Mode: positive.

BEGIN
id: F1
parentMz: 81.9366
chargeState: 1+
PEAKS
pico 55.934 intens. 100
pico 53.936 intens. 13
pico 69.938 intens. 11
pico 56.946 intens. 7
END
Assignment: Likely inorganic or metal-containing ion. Estimated probability 0.80. Retention time: 4 s.

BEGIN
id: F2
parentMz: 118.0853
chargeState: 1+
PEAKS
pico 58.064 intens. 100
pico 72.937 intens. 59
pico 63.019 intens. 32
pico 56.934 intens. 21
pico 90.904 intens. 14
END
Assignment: The ion is C5H12NO2+. A better scan would help confirm this. Some main peaks are unassigned, so the spectrum may be mixed. Retention time: 6 s.

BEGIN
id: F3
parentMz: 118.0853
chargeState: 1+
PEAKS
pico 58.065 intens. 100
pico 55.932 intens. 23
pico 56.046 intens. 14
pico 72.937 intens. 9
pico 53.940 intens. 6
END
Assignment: The ion is C5H12NO2+. A better scan would help confirm this. Estimated probability 0.98. Retention time: 7 s.
Fragment ions: 58.065 C3H8N+

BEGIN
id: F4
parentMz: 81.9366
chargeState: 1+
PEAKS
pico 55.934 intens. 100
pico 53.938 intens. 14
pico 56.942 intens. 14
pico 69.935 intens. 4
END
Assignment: Likely inorganic or metal-containing ion. Estimated probability 0.80. Retention time: 8 s.

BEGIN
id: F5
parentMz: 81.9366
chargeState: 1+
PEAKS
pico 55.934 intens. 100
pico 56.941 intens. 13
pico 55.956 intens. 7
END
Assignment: Likely inorganic or metal-containing ion. Estimated probability 0.80. Retention time: 10 s.

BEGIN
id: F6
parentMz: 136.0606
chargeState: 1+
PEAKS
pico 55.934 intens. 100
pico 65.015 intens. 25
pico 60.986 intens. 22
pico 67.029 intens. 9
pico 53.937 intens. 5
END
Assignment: Ion formula probably C5H6N5+. Some main peaks are unassigned, so the spectrum may be mixed. Retention time: 30 s.

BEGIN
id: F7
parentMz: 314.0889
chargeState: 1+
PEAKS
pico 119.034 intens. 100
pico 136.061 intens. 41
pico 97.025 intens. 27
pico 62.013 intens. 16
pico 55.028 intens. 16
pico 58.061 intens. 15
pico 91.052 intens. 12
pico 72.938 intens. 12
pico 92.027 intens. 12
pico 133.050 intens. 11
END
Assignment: Ion formula probably C11H16N5O4S+. A better scan would help confirm this. Estimated probability 0.72. Retention time: 30 s.
Fragment ions: 55.028 C2H3N2+
Possible structures for C11H15N5O4S [M+H]+ (probability): COC1C(OS)C(CO)OC1n1cnc2c(N)ncnc21 15%; CSC1(n2cnc3c(N)ncnc32)OC(CO)C(O)C1O 7%; Nc1ncnc2c1ncn2C1OC(CO)C(O)C1OCS 6%; COC1C(COS)OC(n2cnc3c(N)ncnc32)C1O 3%; CC1(O)C(O)C(CO)OC1(S)n1cnc2c(N)ncnc21 3%; not listed 66%

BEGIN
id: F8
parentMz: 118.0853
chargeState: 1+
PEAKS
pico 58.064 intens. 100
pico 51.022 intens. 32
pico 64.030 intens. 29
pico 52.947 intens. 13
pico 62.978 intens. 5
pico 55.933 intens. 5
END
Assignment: Ion formula probably C5H12NO2+. Estimated probability 0.89. Retention time: 33 s.
Fragment ions: 51.022 C4H3+; 58.064 C3H8N+

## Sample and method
Source: Antarctic bacteria
Mass spectrometer: Agilent QTOF
Medium: ES
Dataset: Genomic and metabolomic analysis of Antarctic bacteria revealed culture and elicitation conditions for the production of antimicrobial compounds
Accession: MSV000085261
